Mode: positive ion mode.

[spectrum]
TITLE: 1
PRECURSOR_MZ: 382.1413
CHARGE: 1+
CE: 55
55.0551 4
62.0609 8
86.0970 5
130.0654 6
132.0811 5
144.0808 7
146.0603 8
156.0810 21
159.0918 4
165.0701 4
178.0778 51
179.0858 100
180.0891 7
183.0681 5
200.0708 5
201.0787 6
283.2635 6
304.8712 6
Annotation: Likely formula C23H21NO3 ([M+Na]+, ion C23H21NNaO3+). Class: Fluorenes. This ion alone may not settle the call. (p = 0.90). RT 9.3 min.
Annotated peaks: 55.0551 = C4H7+; 62.0609 = C2H8NO+; 86.0970 = C5H12N+; 130.0654 = C9H8N+; 132.0811 = C9H10N+; 144.0808 = C10H10N+; 146.0603 = C9H8NO+; 156.0810 = C11H10N+; 165.0701 = C13H9+; 178.0778 = C14H10+•; 179.0858 = C14H11+; 200.0708 = C12H10NO2+ (loss of C11H11NaO)

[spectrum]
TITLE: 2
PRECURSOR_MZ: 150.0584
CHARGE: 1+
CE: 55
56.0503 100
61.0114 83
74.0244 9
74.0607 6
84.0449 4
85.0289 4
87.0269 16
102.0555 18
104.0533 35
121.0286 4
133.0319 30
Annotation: Likely Methionine, CSCCC(N)C(=O)O (C5H11NO2S, [M+H]+). Class: Carboxylic acids and derivatives. (p = 0.74). RT 9.2 min.
Possible structures for C5H11NO2S [M+H]+ (probability): 0.74 Methionine, CSCCC(N)C(=O)O; 0.26 other
Annotated peaks: 56.0503 = C3H6N+ (loss of C2H6O2S); 61.0114 = C2H5S+ (loss of C3H7NO2); 74.0244 = C2H4NO2+ (loss of C3H8S); 74.0607 = C3H8NO+ (loss of C2H4OS); 85.0289 = C4H5O2+ (loss of CH7NS); 87.0269 = C4H7S+ (loss of CH5NO2); 102.0555 = C4H8NO2+ (loss of CH4S); 104.0533 = C4H10NS+ (loss of CH2O2); 133.0319 = C5H9O2S+ (loss of NH3)

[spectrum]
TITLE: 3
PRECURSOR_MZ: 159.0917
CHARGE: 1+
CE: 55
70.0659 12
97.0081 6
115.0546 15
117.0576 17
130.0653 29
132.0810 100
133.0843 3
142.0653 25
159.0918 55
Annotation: Likely formula C10H10N2 ([M+H]+, ion C10H11N2+). (p = 0.80). RT 9.3 min.
Possible structures for C10H10N2 [M+H]+ (probability): 0.15 1,2,3,4-tetrahydropyrrolo[2,3-b]indole, c1ccc2c3c([nH]c2c1)NCC3; 0.85 other
Annotated peaks: 70.0659 = C4H8N+ (loss of C6H3N); 115.0546 = C9H7+ (loss of CH4N2); 117.0576 = C8H7N+•; 130.0653 = C9H8N+ (loss of CH3N); 132.0810 = C9H10N+ (loss of HCN); 142.0653 = C10H8N+ (loss of NH3); 159.0918 = C10H11N2+ (precursor)

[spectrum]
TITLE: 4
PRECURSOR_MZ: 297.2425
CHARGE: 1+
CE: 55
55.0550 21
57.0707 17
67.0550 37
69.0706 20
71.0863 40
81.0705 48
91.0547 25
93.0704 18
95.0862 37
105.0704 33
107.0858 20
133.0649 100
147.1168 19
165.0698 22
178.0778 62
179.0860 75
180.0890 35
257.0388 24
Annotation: Likely formula C18H32O3 ([M+H]+, ion C18H33O3+). (p = 0.77). RT 9.2 min.
Annotated peaks: 55.0550 = C4H7+; 57.0707 = C4H9+; 67.0550 = C5H7+; 69.0706 = C5H9+; 71.0863 = C5H11+; 81.0705 = C6H9+; 91.0547 = C7H7+; 93.0704 = C7H9+; 95.0862 = C7H11+; 105.0704 = C8H9+ (loss of C10H24O3); 107.0858 = C8H11+ (loss of C10H22O3); 133.0649 = C9H9O+ (loss of C9H24O2); 147.1168 = C11H15+ (loss of C7H18O3)

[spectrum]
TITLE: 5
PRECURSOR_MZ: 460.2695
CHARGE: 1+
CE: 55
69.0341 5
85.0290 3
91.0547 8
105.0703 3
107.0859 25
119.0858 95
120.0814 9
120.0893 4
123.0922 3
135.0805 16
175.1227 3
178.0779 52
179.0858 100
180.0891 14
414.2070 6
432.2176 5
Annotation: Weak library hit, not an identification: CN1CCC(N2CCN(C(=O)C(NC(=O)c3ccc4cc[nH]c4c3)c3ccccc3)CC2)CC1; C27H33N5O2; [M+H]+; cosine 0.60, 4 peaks. Ranked ion formulas (unconfirmed): C26H38NO6+ (score 0.86, explains 75%). If C26H38NO6+: peaks explained: 179.0858 C14H11+, 135.0805 C9H11O+, 120.0814 C8H10N+, 119.0858 C9H11+, 107.0859 C8H11+, 91.0547 C7H7+, 69.0341 C4H5O+. RT 9.2 min.

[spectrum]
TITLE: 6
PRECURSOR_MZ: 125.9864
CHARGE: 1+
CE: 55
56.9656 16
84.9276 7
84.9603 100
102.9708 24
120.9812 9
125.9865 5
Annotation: Probably not a sample metabolite as such: calcium adduct ion, CaC3H4NO2+. (p = 0.65). RT 9.1 min.

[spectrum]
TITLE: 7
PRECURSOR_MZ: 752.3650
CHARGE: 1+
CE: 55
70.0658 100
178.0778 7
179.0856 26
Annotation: Tentative composition C42H50N5O8+. This ion alone may not settle the call. (p = 0.79). RT 9.3 min.
Annotated peaks: 70.0658 = C4H8N+; 179.0856 = C14H11+

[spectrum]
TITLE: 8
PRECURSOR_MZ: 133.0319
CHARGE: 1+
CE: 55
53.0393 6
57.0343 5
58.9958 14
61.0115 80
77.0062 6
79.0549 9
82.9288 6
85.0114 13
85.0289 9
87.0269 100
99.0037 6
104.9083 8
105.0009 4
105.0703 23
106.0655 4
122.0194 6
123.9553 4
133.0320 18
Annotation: Likely formula C5H8O2S ([M+H]+, ion C5H9O2S+). (p = 0.90). RT 9.2 min.
Possible structures for C5H8O2S [M+H]+ (probability): 0.42 3-methylsulfanyloxolan-2-one, CSC1CCOC1=O; 0.58 other
Annotated peaks: 53.0393 = C4H5+ (loss of CH4O2S); 57.0343 = C3H5O+ (loss of C2H4OS); 58.9958 = C2H3S+ (loss of C3H6O2); 61.0115 = C2H5S+ (loss of C3H4O2); 77.0062 = C2H5OS+ (loss of C3H4O); 85.0114 = C4H5S+ (loss of CH4O2); 85.0289 = C4H5O2+ (loss of CH4S); 87.0269 = C4H7S+ (loss of CH2O2); 105.0009 = C3H5O2S+ (loss of C2H4); 133.0320 = C5H9O2S+ (precursor)

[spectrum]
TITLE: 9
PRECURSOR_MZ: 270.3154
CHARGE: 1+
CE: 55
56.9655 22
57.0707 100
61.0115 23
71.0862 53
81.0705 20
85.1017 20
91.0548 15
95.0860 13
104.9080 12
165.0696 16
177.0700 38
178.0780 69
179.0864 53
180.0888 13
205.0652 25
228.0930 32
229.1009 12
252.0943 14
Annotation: Likely formula C18H36 ([M+NH4]+, ion C18H40N+). Much of the strong signal is not assigned to this ion. RT 9.1 min.

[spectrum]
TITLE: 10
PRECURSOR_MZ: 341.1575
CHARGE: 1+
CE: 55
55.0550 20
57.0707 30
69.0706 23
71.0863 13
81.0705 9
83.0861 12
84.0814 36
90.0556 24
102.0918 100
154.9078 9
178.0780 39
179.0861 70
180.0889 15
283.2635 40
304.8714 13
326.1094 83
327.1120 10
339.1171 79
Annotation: The ion is C20H22NO4+. What was isolated is the M+1 isotope of that ion. (p = 0.92). RT 9.3 min.

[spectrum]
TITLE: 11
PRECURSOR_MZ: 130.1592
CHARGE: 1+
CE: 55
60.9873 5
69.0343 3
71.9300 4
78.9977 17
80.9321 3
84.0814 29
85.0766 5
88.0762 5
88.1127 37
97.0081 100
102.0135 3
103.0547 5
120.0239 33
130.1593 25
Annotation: The ion is C8H20N+. Much of the strong signal is not assigned to this ion. The spectrum may be mixed. RT 9.2 min.

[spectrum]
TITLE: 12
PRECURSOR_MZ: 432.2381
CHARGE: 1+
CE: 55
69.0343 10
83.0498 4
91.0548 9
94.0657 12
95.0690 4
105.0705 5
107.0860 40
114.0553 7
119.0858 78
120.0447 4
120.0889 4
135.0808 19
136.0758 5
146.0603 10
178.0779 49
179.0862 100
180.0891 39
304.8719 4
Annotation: Tentative composition C24H34NO6+. (p = 0.56). RT 9.3 min.
Annotated peaks: 69.0343 = C4H5O+; 91.0548 = C7H7+; 105.0705 = C8H9+; 107.0860 = C8H11+; 119.0858 = C9H11+; 135.0808 = C9H11O+; 178.0779 = C14H10+•; 179.0862 = C14H11+

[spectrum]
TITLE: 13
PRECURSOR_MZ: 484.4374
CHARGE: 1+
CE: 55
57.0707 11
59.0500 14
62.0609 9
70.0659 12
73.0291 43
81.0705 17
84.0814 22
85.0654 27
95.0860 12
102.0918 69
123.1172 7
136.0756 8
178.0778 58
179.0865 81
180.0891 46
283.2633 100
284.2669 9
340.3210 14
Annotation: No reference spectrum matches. No formula scored well. By mass alone: 123.1172 C9H15+, 102.0918 C5H12NO+, 95.0860 C7H11+, 85.0654 C5H9O+, 84.0814 C5H10N+, 81.0705 C6H9+, 73.0291 C3H5O2+. Commonly read as 84.0814 (lysine or pipecolate immonium), though other structures fit. The spectrum may be mixed. RT 9.2 min.

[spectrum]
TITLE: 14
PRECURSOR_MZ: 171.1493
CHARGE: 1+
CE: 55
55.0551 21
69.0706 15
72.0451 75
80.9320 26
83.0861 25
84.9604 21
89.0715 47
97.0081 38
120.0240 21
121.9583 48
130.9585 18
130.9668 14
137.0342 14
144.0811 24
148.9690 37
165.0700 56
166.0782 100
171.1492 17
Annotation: Tentative composition C9H19N2O+. Much of the strong signal is not assigned to this ion. RT 9.2 min.

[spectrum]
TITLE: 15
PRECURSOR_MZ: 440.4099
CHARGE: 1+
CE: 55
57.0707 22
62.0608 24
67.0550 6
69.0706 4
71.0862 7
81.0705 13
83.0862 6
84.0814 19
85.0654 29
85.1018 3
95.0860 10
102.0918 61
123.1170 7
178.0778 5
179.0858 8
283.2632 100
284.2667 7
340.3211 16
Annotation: Likely formula C27H53NO3 ([M+H]+, ion C27H54NO3+). (p = 0.74). RT 9.2 min.
Annotated peaks: 57.0707 = C4H9+; 62.0608 = C2H8NO+; 67.0550 = C5H7+; 69.0706 = C5H9+; 71.0862 = C5H11+; 81.0705 = C6H9+; 83.0862 = C6H11+; 84.0814 = C5H10N+; 85.0654 = C5H9O+; 95.0860 = C7H11+; 102.0918 = C5H12NO+; 123.1170 = C9H15+; 283.2632 = C18H35O2+ (loss of C9H19NO)

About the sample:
Sample origin: Bacteroides thetaiotaomicron
Instrument: Thermo Q-Exactive HF
This injection: method: Fmoc-derivatization-LC-HRMS; material: microbial cells; time: 24 h; strain: ATCC 29148; treatment: 13C-labelled inulin tracer; sample source: Bacteroides thetaiotaomicron cells
Dataset: Investigation of polyamine biosynthesis and metabolism in gut microbiome by stale isotope resolved metabolomics
Repository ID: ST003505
